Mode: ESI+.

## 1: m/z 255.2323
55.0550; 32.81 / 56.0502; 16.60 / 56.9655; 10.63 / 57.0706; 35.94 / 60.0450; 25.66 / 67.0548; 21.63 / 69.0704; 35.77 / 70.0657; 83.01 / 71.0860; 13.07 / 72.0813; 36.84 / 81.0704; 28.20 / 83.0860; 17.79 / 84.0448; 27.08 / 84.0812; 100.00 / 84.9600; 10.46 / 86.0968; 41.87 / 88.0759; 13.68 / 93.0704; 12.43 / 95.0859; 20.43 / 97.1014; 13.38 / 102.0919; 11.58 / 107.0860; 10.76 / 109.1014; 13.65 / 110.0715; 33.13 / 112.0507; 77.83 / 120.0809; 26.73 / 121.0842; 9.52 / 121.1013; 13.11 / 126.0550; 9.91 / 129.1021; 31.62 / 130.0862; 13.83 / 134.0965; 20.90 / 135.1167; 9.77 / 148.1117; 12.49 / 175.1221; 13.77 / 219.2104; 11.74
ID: Small ions: 109.1014 C8H13+, 97.1014 C7H13+, 95.0859 C7H11+, 83.0860 C6H11+, 81.0704 C6H9+, 71.0860 C5H11+, 69.0704 C5H9+, 67.0548 C5H7+, 57.0706 C4H9+, 55.0550 C4H7+. Retention time: 78 s.

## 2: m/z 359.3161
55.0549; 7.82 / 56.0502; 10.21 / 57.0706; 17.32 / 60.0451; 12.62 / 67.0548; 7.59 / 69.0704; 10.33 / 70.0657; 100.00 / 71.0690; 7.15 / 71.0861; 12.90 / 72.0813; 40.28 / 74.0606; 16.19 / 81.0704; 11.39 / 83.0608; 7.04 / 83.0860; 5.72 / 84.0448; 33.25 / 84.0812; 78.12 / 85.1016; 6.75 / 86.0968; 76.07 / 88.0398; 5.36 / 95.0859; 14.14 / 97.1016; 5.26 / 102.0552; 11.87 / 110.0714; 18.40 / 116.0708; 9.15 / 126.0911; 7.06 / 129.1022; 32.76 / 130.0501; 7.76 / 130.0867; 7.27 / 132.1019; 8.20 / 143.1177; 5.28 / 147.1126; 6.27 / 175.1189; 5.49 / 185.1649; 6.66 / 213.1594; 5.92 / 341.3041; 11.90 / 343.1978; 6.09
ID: Small ions: 147.1126 C6H15N2O2+, 130.0867 C6H12NO2+, 130.0501 C5H8NO3+, 116.0708 C5H10NO2+, 110.0714 C5H8N3+, 102.0552 C4H8NO2+, 97.1016 C7H13+, 95.0859 C7H11+, 88.0398 C3H6NO2+, 86.0968 C5H12N+, 85.1016 C6H13+, 84.0812 C5H10N+, 84.0448 C4H6NO+, 83.0860 C6H11+, 83.0608 C4H7N2+, 81.0704 C6H9+, 74.0606 C3H8NO+, 72.0813 C4H10N+, 71.0861 C5H11+, 70.0657 C4H8N+, 69.0704 C5H9+, 67.0548 C5H7+, 60.0451 C2H6NO+, 57.0706 C4H9+, 56.0502 C3H6N+, 55.0549 C4H7+. Often a marker: 110.0714 (histidine immonium), 86.0968 (leucine or isoleucine immonium), 84.0812 (lysine or pipecolate immonium); isomers are possible. Formula candidates: C22H39N4+, score 0.45. Retention time: 78 s.

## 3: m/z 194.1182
55.0550; 8.18 (C4H7+) / 56.9655; 10.46 / 58.0658; 22.67 (C3H8N+) / 67.0548; 18.99 (C5H7+) / 69.0704; 9.57 (C5H9+) / 70.0657; 34.13 (C4H8N+) / 79.0547; 19.73 (C6H7+) / 81.0340; 16.60 (C5H5O+) / 81.0703; 21.74 (C6H9+) / 84.0812; 22.73 (C5H10N+) / 86.0968; 13.46 (C5H12N+) / 89.0601; 11.03 / 91.0546; 16.32 (C7H7+) / 93.0702; 13.07 (C7H9+) / 95.0495; 8.30 (C6H7O+ loss of C5H9NO) / 95.0859; 11.70 (C7H11+ loss of C4H5NO2) / 98.0603; 10.50 (C5H8NO+ loss of C6H8O) / 105.0702; 12.99 (C8H9+ loss of C3H7NO2) / 107.0493; 22.29 (C7H7O+ loss of C4H9NO) / 107.0857; 8.10 (C8H11+ loss of C3H5NO2) / 107.9600; 24.67 / 109.0649; 11.48 (C7H9O+ loss of C4H7NO) / 109.9588; 17.11 / 120.0809; 20.28 (C8H10N+ loss of C3H6O2) / 133.1013; 8.87 (C10H13+ loss of CH3NO2) / 135.0440; 89.65 (C8H7O2+ loss of C3H9N) / 136.0476; 8.48 / 136.9309; 26.54 / 138.0659; 8.31 / 147.0633; 19.09 / 154.9416; 39.94 / 164.9840; 8.47 / 170.9138; 14.77 / 172.9523; 32.98 / 188.9242; 12.90 / 194.1173; 100.00 (precursor)
ID: C11H16NO2+; most likely C11H15NO2 as [M+H]+. No structure assigned. Confidence 0.77. Retention time: 80 s.
Ranked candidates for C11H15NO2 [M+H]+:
  0.13 1,3-Benzodioxolylbutanamine, CCC(N)Cc1ccc2c(c1)OCO2
  0.04 2-(2,3-dihydro-1,4-benzodioxin-3-yl)propan-1-amine, CC(CN)C1COc2ccccc2O1
  0.03 2-[2-(methylamino)ethyl]-2,3-dihydro-1-benzofuran-4-ol, CNCCC1Cc2c(O)cccc2O1
  0.80 other

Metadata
Sample origin: Mus musculus
MS platform: Q Exactive Plus
Sample: treatment: carnitine; intestine segment position: A; material: large intestine tissue; time: 10 days of treatment; health: acute Chagas disease (T. cruzi infected)
Data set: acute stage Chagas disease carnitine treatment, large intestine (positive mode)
